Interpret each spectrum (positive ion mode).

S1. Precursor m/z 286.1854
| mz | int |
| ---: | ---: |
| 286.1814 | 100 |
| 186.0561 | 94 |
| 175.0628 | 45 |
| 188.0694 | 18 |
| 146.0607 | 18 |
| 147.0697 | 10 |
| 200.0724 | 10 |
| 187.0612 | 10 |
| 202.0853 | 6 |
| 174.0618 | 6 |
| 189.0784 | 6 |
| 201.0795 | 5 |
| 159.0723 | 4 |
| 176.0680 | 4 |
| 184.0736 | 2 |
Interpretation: Likely calcium adduct ion: CaC15H29NNa+. RT 5.1 min.

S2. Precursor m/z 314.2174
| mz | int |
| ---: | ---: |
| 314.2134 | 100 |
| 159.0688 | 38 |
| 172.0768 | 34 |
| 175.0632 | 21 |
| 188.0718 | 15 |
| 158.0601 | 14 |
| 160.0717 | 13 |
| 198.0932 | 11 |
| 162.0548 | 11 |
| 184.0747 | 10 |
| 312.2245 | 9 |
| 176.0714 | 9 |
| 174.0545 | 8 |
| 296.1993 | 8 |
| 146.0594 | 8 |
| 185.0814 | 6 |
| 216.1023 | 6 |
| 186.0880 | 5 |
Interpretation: Likely calcium adduct ion: CaC17H33NNa+. RT 4.9 min.

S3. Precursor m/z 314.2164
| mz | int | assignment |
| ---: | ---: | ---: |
| 314.2124 | 100 | C20H28NO2+ (precursor) |
| 159.0665 | 38 |  |
| 175.0634 | 37 |  |
| 312.2303 | 36 |  |
| 188.0721 | 23 | C11H10NO2+ |
| 172.0762 | 19 | C11H10NO+ |
| 146.0610 | 14 | C9H8NO+ |
| 174.0542 | 13 | C10H8NO2+ |
| 184.0775 | 12 | C12H10NO+ |
| 176.0697 | 10 |  |
| 189.0764 | 8 |  |
| 186.0585 | 8 |  |
| 147.0658 | 6 |  |
| 158.0595 | 6 | C10H8NO+ |
| 202.0821 | 6 |  |
| 162.0543 | 5 | C9H8NO2+ |
| 216.1067 | 5 |  |
| 198.0935 | 3 | C13H12NO+ |
Interpretation: Ion formula probably C20H28NO2+. RT 5.1 min.
Candidates for C20H27NO2 [M+H]+, with the chance of each: 0.07 1-hydroxy-2-[(Z)-undec-4-enyl]quinolin-4-one, CCCCCCC=CCCCc1cc(=O)c2ccccc2n1O; 0.05 1-methoxy-3-methyl-2-[(E)-non-2-enyl]quinolin-4-one, CCCCCCC=CCc1c(C)c(=O)c2ccccc2n1OC; 0.88 something else

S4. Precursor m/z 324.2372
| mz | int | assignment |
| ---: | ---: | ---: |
| 198.0923 | 100 | C13H12NO+ |
| 199.0968 | 63 |  |
| 172.0759 | 56 | C11H10NO+ |
| 184.0797 | 51 |  |
| 185.0851 | 50 |  |
| 159.0696 | 45 |  |
| 173.0851 | 22 |  |
| 211.0959 | 20 |  |
| 225.1179 | 15 |  |
| 183.0696 | 14 |  |
| 146.0309 | 14 |  |
| 160.0736 | 12 |  |
| 200.1024 | 12 |  |
| 190.0323 | 11 |  |
| 137.0012 | 10 |  |
| 187.0915 | 9 |  |
| 162.0612 | 8 |  |
| 168.0765 | 8 |  |
Interpretation: Ion formula probably C22H30NO+. RT 5.2 min.

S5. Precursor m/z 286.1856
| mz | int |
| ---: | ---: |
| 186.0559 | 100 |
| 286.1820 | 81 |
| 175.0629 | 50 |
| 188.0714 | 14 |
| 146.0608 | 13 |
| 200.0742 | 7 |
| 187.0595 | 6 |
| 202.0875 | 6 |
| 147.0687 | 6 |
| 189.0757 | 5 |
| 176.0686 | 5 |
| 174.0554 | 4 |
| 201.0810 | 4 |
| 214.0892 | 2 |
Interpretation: Likely calcium adduct ion: CaC15H29NNa+. RT 5.0 min.

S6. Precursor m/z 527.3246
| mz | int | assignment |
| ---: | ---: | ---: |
| 211.1305 | 100 |  |
| 381.2629 | 90 |  |
| 357.1896 | 89 |  |
| 382.2647 | 36 |  |
| 169.0471 | 22 | C6H10NaO4+ |
| 358.1924 | 18 |  |
| 383.2777 | 11 |  |
| 229.1425 | 8 |  |
| 409.1667 | 8 |  |
| 212.1382 | 7 |  |
| 334.7119 | 7 |  |
| 380.2056 | 7 |  |
| 188.0602 | 6 |  |
| 291.1472 | 6 | C13H23O7+ |
| 525.3206 | 6 |  |
| 263.0366 | 6 |  |
| 87.0335 | 5 |  |
| 237.0441 | 5 |  |
Interpretation: [M+Na]+ of C26H48O9; probably Rha-C10-C10, CCCCCCCC(CC(=O)O)OC(=O)CC(CCCCCCC)OC1OC(C)C(O)C(O)C1O or a near isomer. Class: Fatty Acyls. RT 5.0 min.
Candidates for C26H48O9 [M+Na]+, with the chance of each: 0.78 Rha-C10-C10, CCCCCCCC(CC(=O)O)OC(=O)CC(CCCCCCC)OC1OC(C)C(O)C(O)C1O; 0.22 something else

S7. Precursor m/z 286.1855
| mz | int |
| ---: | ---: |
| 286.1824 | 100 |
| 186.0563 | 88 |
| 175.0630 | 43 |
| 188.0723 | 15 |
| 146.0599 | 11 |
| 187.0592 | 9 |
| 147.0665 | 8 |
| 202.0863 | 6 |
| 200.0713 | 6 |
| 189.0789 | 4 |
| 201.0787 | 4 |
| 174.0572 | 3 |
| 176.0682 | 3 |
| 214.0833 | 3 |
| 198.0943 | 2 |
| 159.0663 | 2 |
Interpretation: Likely calcium adduct ion: CaC17H28N+. RT 5.0 min.

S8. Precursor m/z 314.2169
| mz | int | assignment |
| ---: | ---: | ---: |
| 312.2315 | 100 |  |
| 159.0678 | 72 |  |
| 172.0766 | 50 | C11H10NO+ |
| 175.0635 | 49 |  |
| 188.0746 | 41 |  |
| 198.0943 | 30 |  |
| 174.0550 | 16 | C10H8NO2+ |
| 160.0746 | 15 | C10H10NO+ |
| 199.0975 | 13 |  |
| 162.0587 | 12 |  |
| 146.0578 | 12 |  |
| 176.0696 | 10 |  |
| 242.1539 | 10 | C16H20NO+ |
| 173.0753 | 9 |  |
| 183.0678 | 9 |  |
| 184.0740 | 8 | C12H10NO+ |
| 202.0866 | 8 | C12H12NO2+ |
| 298.2079 | 8 |  |
Interpretation: Ion formula probably C20H28NO2+. RT 5.1 min.
Candidates for C20H27NO2 [M+H]+, with the chance of each: 0.07 1-hydroxy-2-[(Z)-undec-4-enyl]quinolin-4-one, CCCCCCC=CCCCc1cc(=O)c2ccccc2n1O; 0.05 1-methoxy-3-methyl-2-[(E)-non-2-enyl]quinolin-4-one, CCCCCCC=CCc1c(C)c(=O)c2ccccc2n1OC; 0.88 something else

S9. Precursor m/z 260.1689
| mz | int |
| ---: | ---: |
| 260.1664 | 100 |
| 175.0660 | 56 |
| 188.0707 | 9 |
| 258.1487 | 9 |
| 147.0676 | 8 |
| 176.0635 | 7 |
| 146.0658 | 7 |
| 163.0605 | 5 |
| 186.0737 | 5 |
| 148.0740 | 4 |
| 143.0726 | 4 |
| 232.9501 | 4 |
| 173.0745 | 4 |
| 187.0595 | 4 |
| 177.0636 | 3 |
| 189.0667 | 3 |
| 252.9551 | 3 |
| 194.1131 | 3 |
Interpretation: Likely calcium adduct ion: CaC15H26N+. A better scan would help confirm this. RT 5.1 min.

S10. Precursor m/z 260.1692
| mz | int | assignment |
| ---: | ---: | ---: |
| 175.0642 | 100 |  |
| 188.0751 | 74 |  |
| 176.0685 | 47 |  |
| 186.0565 | 45 |  |
| 147.0696 | 27 |  |
| 148.0635 | 17 |  |
| 203.1045 | 12 | C13H15O2+ |
| 189.0809 | 12 |  |
| 162.0529 | 10 |  |
| 146.0616 | 10 | C9H8NO+ |
| 205.8388 | 10 |  |
| 258.1826 | 9 |  |
| 130.0634 | 8 | C9H8N+ |
| 201.1019 | 8 |  |
Interpretation: Likely formula C16H21NO2 ([M+H]+, ion C16H22NO2+). RT 5.1 min.
Candidates for C16H21NO2 [M+H]+, with the chance of each: 0.24 2-heptyl-3-hydroxy-4(1H)-Quinolone, CCCCCCCc1nc2ccccc2c(O)c1O; 0.76 something else

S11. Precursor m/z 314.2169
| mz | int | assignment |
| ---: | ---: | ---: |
| 314.2129 | 100 |  |
| 159.0687 | 29 |  |
| 175.0638 | 21 |  |
| 198.0940 | 18 |  |
| 188.0717 | 13 | C11H10NO2+ |
| 172.0748 | 12 | C11H10NO+ |
| 184.0797 | 11 |  |
| 160.0701 | 10 |  |
| 162.0569 | 9 |  |
| 189.0782 | 8 |  |
| 158.0591 | 8 | C10H8NO+ |
| 312.2103 | 7 |  |
| 174.0546 | 7 | C10H8NO2+ |
| 176.0691 | 6 |  |
| 185.0836 | 5 |  |
| 245.1100 | 5 |  |
| 146.0593 | 4 | C9H8NO+ |
| 173.0826 | 4 |  |
Interpretation: Likely formula C20H27NO2 ([M+H]+, ion C20H28NO2+). RT 5.2 min.

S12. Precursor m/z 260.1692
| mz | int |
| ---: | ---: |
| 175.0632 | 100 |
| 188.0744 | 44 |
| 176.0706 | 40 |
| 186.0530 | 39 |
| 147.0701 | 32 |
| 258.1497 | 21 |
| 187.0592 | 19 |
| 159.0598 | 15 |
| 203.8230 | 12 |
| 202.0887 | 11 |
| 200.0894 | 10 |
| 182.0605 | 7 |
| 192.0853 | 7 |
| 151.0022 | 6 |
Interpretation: Likely calcium adduct ion: CaC15H26N+. A better scan would help confirm this. RT 5.0 min.

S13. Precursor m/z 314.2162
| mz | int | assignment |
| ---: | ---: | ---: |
| 314.2130 | 100 | C20H28NO2+ (precursor) |
| 175.0610 | 38 |  |
| 159.0689 | 24 |  |
| 198.0908 | 17 | C13H12NO+ |
| 188.0722 | 15 | C11H10NO2+ |
| 186.0871 | 10 |  |
| 174.0568 | 10 | C10H8NO2+ |
| 172.0750 | 10 | C11H10NO+ |
| 184.0746 | 9 | C12H10NO+ |
| 158.0594 | 9 | C10H8NO+ |
| 162.0538 | 9 | C9H8NO2+ |
| 146.0573 | 8 |  |
| 199.0949 | 6 |  |
| 240.1425 | 6 |  |
| 200.0762 | 5 |  |
| 312.2126 | 5 |  |
| 167.0737 | 5 |  |
| 171.0684 | 5 |  |
Interpretation: Likely formula C20H27NO2 ([M+H]+, ion C20H28NO2+). RT 5.2 min.

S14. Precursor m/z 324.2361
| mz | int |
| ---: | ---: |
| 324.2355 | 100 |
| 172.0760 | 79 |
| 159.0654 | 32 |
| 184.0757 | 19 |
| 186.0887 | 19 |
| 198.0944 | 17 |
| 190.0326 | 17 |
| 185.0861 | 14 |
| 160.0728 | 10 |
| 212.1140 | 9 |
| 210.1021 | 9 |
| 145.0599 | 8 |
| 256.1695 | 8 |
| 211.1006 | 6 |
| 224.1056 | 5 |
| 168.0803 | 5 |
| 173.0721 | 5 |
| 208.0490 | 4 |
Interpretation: Ion formula C22H30NO+; adduct and structure open. RT 5.2 min.

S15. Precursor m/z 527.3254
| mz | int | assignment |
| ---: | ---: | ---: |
| 381.2607 | 100 | C20H38NaO5+ |
| 357.1874 | 77 |  |
| 211.1301 | 77 | C10H20NaO3+ |
| 169.0489 | 20 |  |
| 187.0570 | 13 | C6H12NaO5+ |
| 382.2666 | 12 |  |
| 212.1373 | 8 |  |
| 358.1902 | 7 |  |
| 383.2675 | 6 |  |
| 193.1201 | 3 |  |
| 509.3129 | 3 |  |
| 159.0728 | 3 |  |
| 245.1299 | 3 |  |
| 196.0810 | 3 |  |
| 116.9906 | 2 |  |
| 356.2484 | 2 |  |
| 214.1236 | 2 |  |
| 525.2499 | 2 |  |
Interpretation: [M+Na]+ of C26H48O9; probably Rha-C10-C10, CCCCCCCC(CC(=O)O)OC(=O)CC(CCCCCCC)OC1OC(C)C(O)C(O)C1O or a near isomer. Class: Fatty Acyls. RT 5.2 min.
Candidates for C26H48O9 [M+Na]+, with the chance of each: 0.80 Rha-C10-C10, CCCCCCCC(CC(=O)O)OC(=O)CC(CCCCCCC)OC1OC(C)C(O)C(O)C1O; 0.20 something else

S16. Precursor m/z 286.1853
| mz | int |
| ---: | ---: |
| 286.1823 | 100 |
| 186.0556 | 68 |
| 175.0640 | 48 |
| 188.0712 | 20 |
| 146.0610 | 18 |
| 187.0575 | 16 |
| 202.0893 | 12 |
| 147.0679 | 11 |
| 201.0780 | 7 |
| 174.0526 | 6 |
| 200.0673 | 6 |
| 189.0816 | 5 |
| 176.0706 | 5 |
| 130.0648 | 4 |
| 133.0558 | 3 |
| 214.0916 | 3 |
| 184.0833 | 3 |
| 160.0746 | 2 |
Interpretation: Likely calcium adduct ion: CaC17H28N+. RT 5.2 min.

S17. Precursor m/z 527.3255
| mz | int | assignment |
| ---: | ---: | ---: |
| 211.1309 | 100 |  |
| 381.2606 | 90 | C20H38NaO5+ |
| 357.1900 | 63 |  |
| 382.2587 | 18 |  |
| 187.0623 | 14 |  |
| 358.1906 | 12 |  |
| 212.1319 | 10 |  |
| 379.2651 | 7 |  |
| 359.1778 | 6 |  |
| 512.9877 | 5 |  |
| 355.2661 | 5 | C24H35O2+ |
| 357.0921 | 5 |  |
| 85.0295 | 4 | C4H5O2+ |
| 297.1712 | 4 | C16H25O5+ |
| 383.2045 | 4 |  |
| 336.1599 | 4 |  |
| 169.0483 | 4 |  |
| 416.4788 | 4 |  |
Interpretation: [M+Na]+ of C26H48O9; probably Rha-C10-C10, CCCCCCCC(CC(=O)O)OC(=O)CC(CCCCCCC)OC1OC(C)C(O)C(O)C1O or a near isomer. Class: Fatty Acyls. RT 5.0 min.
Candidates for C26H48O9 [M+Na]+, with the chance of each: 0.80 Rha-C10-C10, CCCCCCCC(CC(=O)O)OC(=O)CC(CCCCCCC)OC1OC(C)C(O)C(O)C1O; 0.20 something else

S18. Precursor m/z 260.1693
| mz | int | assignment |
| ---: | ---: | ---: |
| 260.1657 | 100 | C16H22NO2+ (precursor) |
| 175.0624 | 47 |  |
| 146.0609 | 11 | C9H8NO+ |
| 186.0619 | 10 |  |
| 188.0692 | 9 | C11H10NO2+ |
| 187.0566 | 9 |  |
| 176.0740 | 7 |  |
| 189.0786 | 7 |  |
| 147.0742 | 6 |  |
| 159.0704 | 5 |  |
| 234.9392 | 5 |  |
| 105.0734 | 5 |  |
| 115.0204 | 4 |  |
| 217.9271 | 4 |  |
| 258.1418 | 4 |  |
Interpretation: Ion formula probably C16H22NO2+. RT 5.1 min.
Candidates for C16H21NO2 [M+H]+, with the chance of each: 0.20 2-heptyl-3-hydroxy-4(1H)-Quinolone, CCCCCCCc1nc2ccccc2c(O)c1O; 0.80 something else

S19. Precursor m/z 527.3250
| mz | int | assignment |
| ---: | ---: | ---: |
| 527.3201 | 100 | C26H48NaO9+ (precursor) |
| 381.2617 | 73 | C20H38NaO5+ |
| 211.1303 | 68 |  |
| 357.1880 | 56 |  |
| 382.2670 | 16 |  |
| 212.1353 | 11 |  |
| 358.2014 | 10 |  |
| 169.0466 | 6 | C6H10NaO4+ |
| 213.1387 | 5 |  |
| 187.0586 | 5 |  |
| 383.2887 | 3 |  |
| 313.0921 | 3 |  |
| 188.0741 | 3 |  |
| 359.1897 | 3 |  |
| 398.2256 | 3 |  |
| 158.0858 | 2 |  |
| 245.1104 | 2 |  |
| 363.2366 | 2 |  |
Interpretation: [M+Na]+ of C26H48O9; probably Rha-C10-C10, CCCCCCCC(CC(=O)O)OC(=O)CC(CCCCCCC)OC1OC(C)C(O)C(O)C1O or a near isomer. Class: Fatty Acyls. RT 5.2 min.
Candidates for C26H48O9 [M+Na]+, with the chance of each: 0.80 Rha-C10-C10, CCCCCCCC(CC(=O)O)OC(=O)CC(CCCCCCC)OC1OC(C)C(O)C(O)C1O; 0.20 something else

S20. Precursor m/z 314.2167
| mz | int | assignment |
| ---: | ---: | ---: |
| 175.0635 | 100 |  |
| 188.0718 | 81 | C11H10NO2+ |
| 312.2231 | 36 |  |
| 198.0914 | 27 | C13H12NO+ |
| 186.0574 | 26 |  |
| 159.0681 | 25 |  |
| 174.0553 | 24 | C10H8NO2+ |
| 172.0747 | 23 | C11H10NO+ |
| 146.0603 | 23 | C9H8NO+ |
| 184.0755 | 22 | C12H10NO+ |
| 160.0726 | 21 |  |
| 189.0781 | 18 |  |
| 162.0583 | 18 |  |
| 176.0725 | 15 | C10H10NO2+ |
| 212.1056 | 13 | C14H14NO+ |
| 147.0665 | 12 |  |
| 199.0959 | 12 |  |
| 158.0660 | 11 |  |
Interpretation: Ion formula probably C20H28NO2+. RT 5.0 min.
Candidates for C20H27NO2 [M+H]+, with the chance of each: 0.07 1-hydroxy-2-[(Z)-undec-4-enyl]quinolin-4-one, CCCCCCC=CCCCc1cc(=O)c2ccccc2n1O; 0.05 1-methoxy-3-methyl-2-[(E)-non-2-enyl]quinolin-4-one, CCCCCCC=CCc1c(C)c(=O)c2ccccc2n1OC; 0.88 something else

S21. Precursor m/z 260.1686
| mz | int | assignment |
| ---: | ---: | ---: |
| 260.1671 | 100 | C16H22NO2+ (precursor) |
| 175.0645 | 46 |  |
| 188.0762 | 21 |  |
| 146.0617 | 13 | C9H8NO+ |
| 202.0885 | 9 | C12H12NO2+ |
| 147.0616 | 8 |  |
| 186.0554 | 7 |  |
| 187.0566 | 6 |  |
| 201.0930 | 5 | C13H13O2+ |
| 162.0531 | 5 | C9H8NO2+ |
| 159.0728 | 5 |  |
| 245.1100 | 5 |  |
| 93.0569 | 4 |  |
| 258.2955 | 4 |  |
| 176.0708 | 4 |  |
| 258.1828 | 4 |  |
| 174.0616 | 4 |  |
| 257.3130 | 4 |  |
Interpretation: Likely formula C16H21NO2 ([M+H]+, ion C16H22NO2+). RT 5.2 min.
Candidates for C16H21NO2 [M+H]+, with the chance of each: 0.29 2-heptyl-3-hydroxy-4(1H)-Quinolone, CCCCCCCc1nc2ccccc2c(O)c1O; 0.71 something else

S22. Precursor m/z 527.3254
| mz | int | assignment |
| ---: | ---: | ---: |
| 527.3192 | 100 | C26H48NaO9+ (precursor) |
| 211.1317 | 75 |  |
| 381.2603 | 68 | C20H38NaO5+ |
| 357.1857 | 60 | C16H30NaO7+ |
| 382.2616 | 12 |  |
| 187.0573 | 8 | C6H12NaO5+ |
| 169.0507 | 5 | C8H9O4+ |
| 185.0133 | 4 |  |
| 383.2693 | 4 |  |
| 358.1838 | 4 |  |
| 183.0936 | 4 |  |
| 245.0312 | 3 |  |
| 525.2985 | 3 |  |
| 129.0621 | 3 |  |
| 229.1373 | 3 |  |
| 323.1292 | 3 | C11H24NaO9+ |
| 287.1371 | 3 |  |
| 421.1349 | 3 |  |
Interpretation: [M+Na]+ of C26H48O9; probably Rha-C10-C10, CCCCCCCC(CC(=O)O)OC(=O)CC(CCCCCCC)OC1OC(C)C(O)C(O)C1O or a near isomer. Class: Fatty Acyls. RT 5.1 min.
Candidates for C26H48O9 [M+Na]+, with the chance of each: 0.79 Rha-C10-C10, CCCCCCCC(CC(=O)O)OC(=O)CC(CCCCCCC)OC1OC(C)C(O)C(O)C1O; 0.21 something else

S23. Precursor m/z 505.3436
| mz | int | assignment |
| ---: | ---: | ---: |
| 153.1265 | 100 | C10H17O+ |
| 171.1384 | 53 | C10H19O2+ |
| 135.1170 | 27 | C10H15+ |
| 97.0659 | 10 | C6H9O+ |
| 111.1178 | 6 | C8H15+ |
| 172.1352 | 6 |  |
| 154.1259 | 4 |  |
| 109.1032 | 4 |  |
| 87.0454 | 3 |  |
| 69.0714 | 3 |  |
| 155.1340 | 3 |  |
| 281.1846 | 2 |  |
| 302.2134 | 2 |  |
| 265.1523 | 2 |  |
| 301.1396 | 2 |  |
| 107.0821 | 2 |  |
| 190.1551 | 2 |  |
| 247.0093 | 2 |  |
Interpretation: [M+H]+ of C26H48O9; probably Rha-C10-C10, CCCCCCCC(CC(=O)O)OC(=O)CC(CCCCCCC)OC1OC(C)C(O)C(O)C1O or a near isomer. RT 5.1 min.
Candidates for C26H48O9 [M+H]+, with the chance of each: 0.78 Rha-C10-C10, CCCCCCCC(CC(=O)O)OC(=O)CC(CCCCCCC)OC1OC(C)C(O)C(O)C1O; 0.22 something else

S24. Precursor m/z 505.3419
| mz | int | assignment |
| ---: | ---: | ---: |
| 153.1275 | 100 | C10H17O+ |
| 171.1367 | 66 | C10H19O2+ |
| 135.1175 | 21 | C10H15+ |
| 111.1140 | 12 |  |
| 154.1293 | 8 |  |
| 109.1053 | 6 |  |
| 97.0609 | 5 |  |
| 101.0615 | 5 | C5H9O2+ |
| 107.0846 | 4 |  |
| 85.0646 | 3 |  |
| 172.1456 | 2 |  |
| 179.1391 | 2 |  |
| 434.1841 | 2 |  |
| 147.0259 | 2 |  |
Interpretation: [M+H]+ of C26H48O9; probably Rha-C10-C10, CCCCCCCC(CC(=O)O)OC(=O)CC(CCCCCCC)OC1OC(C)C(O)C(O)C1O or a near isomer. Class: Fatty Acyls. RT 5.0 min.
Candidates for C26H48O9 [M+H]+, with the chance of each: 0.78 Rha-C10-C10, CCCCCCCC(CC(=O)O)OC(=O)CC(CCCCCCC)OC1OC(C)C(O)C(O)C1O; 0.22 something else

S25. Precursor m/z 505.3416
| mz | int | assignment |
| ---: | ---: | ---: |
| 153.1270 | 100 | C10H17O+ |
| 171.1390 | 51 | C10H19O2+ |
| 135.1166 | 28 | C10H15+ |
| 154.1314 | 12 |  |
| 172.1472 | 8 |  |
| 111.1131 | 8 |  |
| 93.0709 | 6 | C7H9+ |
| 107.0859 | 6 | C8H11+ |
| 85.0295 | 5 | C4H5O2+ |
| 129.0912 | 4 | C7H13O2+ |
| 97.0654 | 4 | C6H9O+ |
| 109.1034 | 4 |  |
| 83.0460 | 3 |  |
| 143.1033 | 3 |  |
| 83.0859 | 3 |  |
| 98.0661 | 3 |  |
| 136.1149 | 3 |  |
| 79.0494 | 3 |  |
Interpretation: [M+H]+ of C26H48O9; probably Rha-C10-C10, CCCCCCCC(CC(=O)O)OC(=O)CC(CCCCCCC)OC1OC(C)C(O)C(O)C1O or a near isomer. RT 5.1 min.
Candidates for C26H48O9 [M+H]+, with the chance of each: 0.78 Rha-C10-C10, CCCCCCCC(CC(=O)O)OC(=O)CC(CCCCCCC)OC1OC(C)C(O)C(O)C1O; 0.22 something else

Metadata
Species: Pseudomonas aeruginosa
MS platform: microTOF LC
Genotype: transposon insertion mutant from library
Extract: ethyl acetate/methanol
Strain: PA14
Title: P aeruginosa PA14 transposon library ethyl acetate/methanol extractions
Keywords: proteomics
Accession: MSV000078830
